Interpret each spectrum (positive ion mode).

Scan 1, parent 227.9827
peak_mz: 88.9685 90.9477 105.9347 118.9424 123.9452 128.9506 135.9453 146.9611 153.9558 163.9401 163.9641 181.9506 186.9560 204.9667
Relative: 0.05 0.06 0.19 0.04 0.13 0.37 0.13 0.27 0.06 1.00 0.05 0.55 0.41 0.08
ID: Likely inorganic or metal-containing ion. Estimated probability 0.80. Retention 1.7 min.

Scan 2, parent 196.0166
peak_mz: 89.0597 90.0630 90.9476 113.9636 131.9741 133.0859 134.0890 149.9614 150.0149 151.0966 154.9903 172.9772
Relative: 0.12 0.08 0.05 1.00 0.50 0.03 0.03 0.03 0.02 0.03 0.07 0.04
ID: Likely inorganic or metal-containing ion. Estimated probability 0.80. Retention 1.7 min.

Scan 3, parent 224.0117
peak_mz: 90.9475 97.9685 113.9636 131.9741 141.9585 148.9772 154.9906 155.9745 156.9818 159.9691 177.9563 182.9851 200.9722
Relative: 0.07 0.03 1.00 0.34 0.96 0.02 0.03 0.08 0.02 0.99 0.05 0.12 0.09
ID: Likely inorganic or metal-containing ion. Estimated probability 0.80. Retention 1.7 min.

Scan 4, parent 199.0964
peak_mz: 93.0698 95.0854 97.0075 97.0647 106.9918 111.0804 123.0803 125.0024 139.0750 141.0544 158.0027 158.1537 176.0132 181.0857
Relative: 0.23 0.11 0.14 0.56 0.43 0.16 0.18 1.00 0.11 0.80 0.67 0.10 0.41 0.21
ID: Ion formula C10H15O4+; adduct and structure open. Much of the strong signal is not assigned to this ion. Retention 2.6 min.

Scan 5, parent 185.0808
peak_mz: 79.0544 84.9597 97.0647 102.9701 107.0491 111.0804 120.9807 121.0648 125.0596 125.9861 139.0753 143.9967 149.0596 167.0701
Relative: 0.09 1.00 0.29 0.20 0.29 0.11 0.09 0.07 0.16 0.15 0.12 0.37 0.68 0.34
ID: Ion formula C9H13O4+; adduct and structure open. Estimated probability 0.99. Retention 2.6 min.
Annotated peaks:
79.0544: C6H7+
97.0647: C6H9O+
107.0491: C7H7O+
111.0804: C7H11O+
121.0648: C8H9O+
125.0596: C7H9O2+
139.0753: C8H11O2+
149.0596: C9H9O2+
167.0701: C9H11O3+

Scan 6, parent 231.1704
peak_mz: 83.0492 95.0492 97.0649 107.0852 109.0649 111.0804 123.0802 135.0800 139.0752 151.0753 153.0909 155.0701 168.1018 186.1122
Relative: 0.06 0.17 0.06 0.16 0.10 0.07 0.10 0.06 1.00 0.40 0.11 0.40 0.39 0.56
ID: Best ion formula, uncertain: C11H23N2O3+. The call may need more than this one scan. Estimated probability 0.70. Retention 2.7 min.
Annotated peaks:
83.0492: C5H7O+
95.0492: C6H7O+
97.0649: C6H9O+
107.0852: C8H11+
109.0649: C7H9O+
111.0804: C7H11O+
135.0800: C9H11O+
139.0752: C8H11O2+
153.0909: C9H13O2+
168.1018: C9H14NO2+
186.1122: C9H16NO3+

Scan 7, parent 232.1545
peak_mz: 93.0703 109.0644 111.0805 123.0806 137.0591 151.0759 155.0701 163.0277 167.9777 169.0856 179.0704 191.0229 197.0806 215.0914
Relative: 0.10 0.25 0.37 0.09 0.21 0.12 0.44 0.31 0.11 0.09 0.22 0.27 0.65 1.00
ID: Best ion formula, uncertain: C11H22NO4+. Much of the strong signal is not assigned to this ion. Retention 2.8 min.

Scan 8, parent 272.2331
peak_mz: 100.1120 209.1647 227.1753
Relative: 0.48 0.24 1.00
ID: Neutral losses: C2H7N to 227.1753. Formula candidates: C14H30N3O2+, score 0.84. The first would be C14H29N3O2 as [M+H]+. Assuming C14H30N3O2+: main product ions: 227.1753 C12H23N2O2+, 209.1647 C12H21N2O+, 100.1120 C6H14N+. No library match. Retention 2.9 min.

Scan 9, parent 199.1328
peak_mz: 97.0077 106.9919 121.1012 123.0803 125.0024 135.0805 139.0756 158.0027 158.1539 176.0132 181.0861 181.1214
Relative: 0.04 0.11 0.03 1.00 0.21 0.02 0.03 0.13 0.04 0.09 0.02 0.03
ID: Best ion formula, uncertain: C11H19O3+. The call may need more than this one scan. Estimated probability 0.84. Retention 2.9 min.

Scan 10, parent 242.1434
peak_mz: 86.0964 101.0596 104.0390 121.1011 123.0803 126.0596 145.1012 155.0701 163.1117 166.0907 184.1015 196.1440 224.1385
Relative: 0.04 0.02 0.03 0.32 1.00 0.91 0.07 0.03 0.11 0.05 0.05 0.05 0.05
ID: By mass alone: 121.1011 C9H13+. No confident formula. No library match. Retention 3.2 min.

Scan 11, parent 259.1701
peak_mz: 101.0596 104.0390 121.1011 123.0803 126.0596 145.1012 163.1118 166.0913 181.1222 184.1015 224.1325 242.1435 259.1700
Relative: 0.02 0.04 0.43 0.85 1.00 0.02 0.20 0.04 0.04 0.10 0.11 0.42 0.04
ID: Neutral losses: NH3 to 242.1435, H2O + NH3 to 224.1325. By mass alone: 163.1118 C11H15O+, 121.1011 C9H13+. No confident formula. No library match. Retention 3.2 min.

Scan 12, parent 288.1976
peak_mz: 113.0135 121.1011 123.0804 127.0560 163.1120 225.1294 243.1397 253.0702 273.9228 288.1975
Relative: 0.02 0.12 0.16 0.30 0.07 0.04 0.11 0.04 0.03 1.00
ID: Neutral losses: C2H7N to 243.1397. By mass alone: 163.1120 C11H15O+, 121.1011 C9H13+. No confident formula. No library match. Retention 3.2 min.

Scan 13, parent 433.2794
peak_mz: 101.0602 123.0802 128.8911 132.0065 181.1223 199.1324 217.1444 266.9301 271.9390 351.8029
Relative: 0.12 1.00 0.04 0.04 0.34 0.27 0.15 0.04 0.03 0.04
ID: Best ion formula, uncertain: C22H41O8+. Estimated probability 0.66. Retention 3.4 min.
Annotated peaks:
101.0602: C5H9O2+
181.1223: C11H17O2+
199.1324: C11H19O3+

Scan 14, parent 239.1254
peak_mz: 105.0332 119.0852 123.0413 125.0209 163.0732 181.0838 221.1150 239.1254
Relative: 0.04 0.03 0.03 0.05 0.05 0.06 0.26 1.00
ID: Likely formula C11H20O4 ([M+Na]+, ion C11H20NaO4+). Estimated probability 0.85. Retention 3.4 min.
Annotated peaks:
105.0332: C7H5O+
119.0852: C9H11+
123.0413: C5H8NaO2+
125.0209: C4H6NaO3+
163.0732: C8H12NaO2+
181.0838: C8H14NaO3+
221.1150: C11H18NaO3+
239.1254: C11H20NaO4+ precursor

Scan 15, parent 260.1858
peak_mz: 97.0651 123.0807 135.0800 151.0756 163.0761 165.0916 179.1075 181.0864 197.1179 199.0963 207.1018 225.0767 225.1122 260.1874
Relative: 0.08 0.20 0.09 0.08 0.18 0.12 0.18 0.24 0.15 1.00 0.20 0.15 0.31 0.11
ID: Ion formula C13H26NO4+; adduct and structure open. Much of the strong signal is not assigned to this ion. Retention 3.5 min.

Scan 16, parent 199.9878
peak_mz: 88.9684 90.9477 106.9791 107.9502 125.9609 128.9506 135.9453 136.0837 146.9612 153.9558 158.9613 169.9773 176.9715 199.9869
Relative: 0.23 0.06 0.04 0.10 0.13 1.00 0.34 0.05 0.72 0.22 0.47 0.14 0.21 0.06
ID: Likely inorganic or metal-containing ion. Estimated probability 0.80. Retention 3.5 min.

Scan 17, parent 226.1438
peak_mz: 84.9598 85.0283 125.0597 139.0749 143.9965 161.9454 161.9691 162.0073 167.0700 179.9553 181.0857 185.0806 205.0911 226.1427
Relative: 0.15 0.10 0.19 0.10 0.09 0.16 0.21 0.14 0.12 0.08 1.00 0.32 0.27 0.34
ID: Best ion formula, uncertain: C12H20NO3+. Estimated probability 0.79. Retention 3.6 min.
Annotated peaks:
85.0283: C4H5O2+
125.0597: C7H9O2+
139.0749: C8H11O2+
167.0700: C9H11O3+
181.0857: C10H13O3+
226.1427: C12H20NO3+ precursor

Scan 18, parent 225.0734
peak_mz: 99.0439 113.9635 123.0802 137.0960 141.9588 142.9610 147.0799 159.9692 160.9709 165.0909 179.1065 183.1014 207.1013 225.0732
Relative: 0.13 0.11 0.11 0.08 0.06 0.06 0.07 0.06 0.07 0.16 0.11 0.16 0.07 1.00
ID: Ion formula C9H14NaO5+; adduct and structure open. This ion alone may not settle the call. Retention 3.7 min.

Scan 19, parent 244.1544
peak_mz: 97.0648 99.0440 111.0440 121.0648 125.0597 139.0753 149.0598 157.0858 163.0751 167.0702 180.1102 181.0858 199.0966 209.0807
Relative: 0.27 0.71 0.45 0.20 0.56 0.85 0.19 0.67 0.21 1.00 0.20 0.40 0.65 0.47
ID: Best ion formula, uncertain: C12H22NO4+. Estimated probability 0.85. Retention 3.7 min.
Annotated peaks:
97.0648: C6H9O+
99.0440: C5H7O2+
111.0440: C6H7O2+
121.0648: C8H9O+
125.0597: C7H9O2+
139.0753: C8H11O2+
149.0598: C9H9O2+
157.0858: C8H13O3+
163.0751: C10H11O2+
167.0702: C9H11O3+
181.0858: C10H13O3+
199.0966: C10H15O4+

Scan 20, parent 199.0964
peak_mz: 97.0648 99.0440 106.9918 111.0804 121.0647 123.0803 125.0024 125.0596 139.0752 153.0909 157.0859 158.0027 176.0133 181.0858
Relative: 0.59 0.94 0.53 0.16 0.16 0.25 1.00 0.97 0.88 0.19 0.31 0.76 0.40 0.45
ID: Ion formula C10H15O4+; adduct and structure open. Estimated probability 1.00. Retention 3.7 min.
Annotated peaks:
97.0648: C6H9O+
99.0440: C5H7O2+
111.0804: C7H11O+
121.0647: C8H9O+
125.0596: C7H9O2+
139.0752: C8H11O2+
153.0909: C9H13O2+
157.0859: C8H13O3+
181.0858: C10H13O3+

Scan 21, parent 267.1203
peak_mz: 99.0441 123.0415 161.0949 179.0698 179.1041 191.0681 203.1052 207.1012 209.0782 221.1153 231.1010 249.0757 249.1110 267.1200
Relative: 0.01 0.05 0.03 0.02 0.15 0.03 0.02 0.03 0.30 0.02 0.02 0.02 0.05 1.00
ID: Likely formula C12H20O5 ([M+Na]+, ion C12H20NaO5+). Estimated probability 0.87. Retention 3.7 min.
Annotated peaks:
99.0441: C5H7O2+
123.0415: C5H8NaO2+
179.0698: C10H11O3+
179.1041: C9H16NaO2+
191.0681: C9H12NaO3+
207.1012: C12H15O3+
209.0782: C9H14NaO4+
221.1153: C11H18NaO3+
267.1200: C12H20NaO5+ precursor

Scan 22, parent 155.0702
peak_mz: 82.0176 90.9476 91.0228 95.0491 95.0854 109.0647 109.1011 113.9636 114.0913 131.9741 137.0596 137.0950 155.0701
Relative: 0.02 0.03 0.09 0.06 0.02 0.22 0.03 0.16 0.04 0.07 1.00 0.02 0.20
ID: Likely formula C8H10O3 ([M+H]+, ion C8H11O3+). Estimated probability 0.87. Retention 3.8 min.
Annotated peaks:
95.0491: C6H7O+
109.0647: C7H9O+
137.0596: C8H9O2+
155.0701: C8H11O3+ precursor

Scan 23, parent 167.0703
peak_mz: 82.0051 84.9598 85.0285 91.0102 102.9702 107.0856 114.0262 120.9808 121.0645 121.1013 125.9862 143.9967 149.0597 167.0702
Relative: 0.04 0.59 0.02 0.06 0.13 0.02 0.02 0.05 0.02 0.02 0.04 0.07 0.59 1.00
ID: Ion formula C9H11O3+; adduct and structure open. Retention 3.8 min.

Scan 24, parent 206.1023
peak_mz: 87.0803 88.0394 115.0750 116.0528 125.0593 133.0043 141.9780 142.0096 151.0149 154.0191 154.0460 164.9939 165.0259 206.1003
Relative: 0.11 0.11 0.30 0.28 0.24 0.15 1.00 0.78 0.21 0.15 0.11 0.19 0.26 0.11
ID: By mass alone: 115.0750 C6H11O2+, 88.0394 C3H6NO2+, 87.0803 C5H11O+. No confident formula. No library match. Retention 3.8 min.

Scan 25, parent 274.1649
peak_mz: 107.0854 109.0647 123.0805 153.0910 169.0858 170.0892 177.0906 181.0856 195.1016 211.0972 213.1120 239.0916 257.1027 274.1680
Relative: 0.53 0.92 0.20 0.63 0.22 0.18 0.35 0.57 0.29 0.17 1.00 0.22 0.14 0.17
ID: Best ion formula, uncertain: C13H24NO5+. Estimated probability 0.80. Retention 3.9 min.
Annotated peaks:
107.0854: C8H11+
109.0647: C7H9O+
153.0910: C9H13O2+
169.0858: C9H13O3+
177.0906: C11H13O2+
181.0856: C10H13O3+
195.1016: C11H15O3+
211.0972: C11H15O4+
213.1120: C11H17O4+

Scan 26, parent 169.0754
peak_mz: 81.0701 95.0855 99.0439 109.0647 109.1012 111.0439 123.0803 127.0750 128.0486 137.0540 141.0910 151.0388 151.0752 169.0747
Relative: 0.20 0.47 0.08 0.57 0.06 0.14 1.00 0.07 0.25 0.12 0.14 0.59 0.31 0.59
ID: No confident formula. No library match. Retention 3.9 min.

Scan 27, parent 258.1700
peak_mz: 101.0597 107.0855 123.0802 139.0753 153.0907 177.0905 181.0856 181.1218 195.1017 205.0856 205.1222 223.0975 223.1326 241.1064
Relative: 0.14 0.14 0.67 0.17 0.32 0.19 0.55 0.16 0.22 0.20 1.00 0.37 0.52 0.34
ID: Best ion formula, uncertain: C13H24NO4+. Estimated probability 0.79. Retention 4.0 min.
Annotated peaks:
101.0597: C5H9O2+
107.0855: C8H11+
139.0753: C8H11O2+
153.0907: C9H13O2+
177.0905: C11H13O2+
181.0856: C10H13O3+
181.1218: C11H17O2+
195.1017: C11H15O3+
205.1222: C13H17O2+
223.1326: C13H19O3+

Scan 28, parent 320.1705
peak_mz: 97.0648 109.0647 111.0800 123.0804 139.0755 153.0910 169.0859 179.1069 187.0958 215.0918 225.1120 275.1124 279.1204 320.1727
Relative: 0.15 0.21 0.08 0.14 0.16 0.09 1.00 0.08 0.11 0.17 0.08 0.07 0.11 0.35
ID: Best ion formula, uncertain: C14H26NO7+. Estimated probability 0.73. Retention 4.0 min.
Annotated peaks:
97.0648: C6H9O+
109.0647: C7H9O+
111.0800: C7H11O+
139.0755: C8H11O2+
153.0910: C9H13O2+
169.0859: C9H13O3+
179.1069: C11H15O2+
187.0958: C9H15O4+
215.0918: C10H15O5+
225.1120: C12H17O4+
275.1124: C12H19O7+
320.1727: C14H26NO7+ precursor

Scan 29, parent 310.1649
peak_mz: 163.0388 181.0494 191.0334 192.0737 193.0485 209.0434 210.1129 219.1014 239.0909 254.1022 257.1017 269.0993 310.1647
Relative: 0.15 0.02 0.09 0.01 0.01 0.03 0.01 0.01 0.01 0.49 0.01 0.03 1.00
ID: Best ion formula, uncertain: C16H24NO5+. Estimated probability 0.68. Retention 4.0 min.
Annotated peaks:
163.0388: C9H7O3+
181.0494: C9H9O4+
209.0434: C10H9O5+
254.1022: C12H16NO5+
310.1647: C16H24NO5+ precursor

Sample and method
Acquired on: Q Exactive
Run type: blank
Data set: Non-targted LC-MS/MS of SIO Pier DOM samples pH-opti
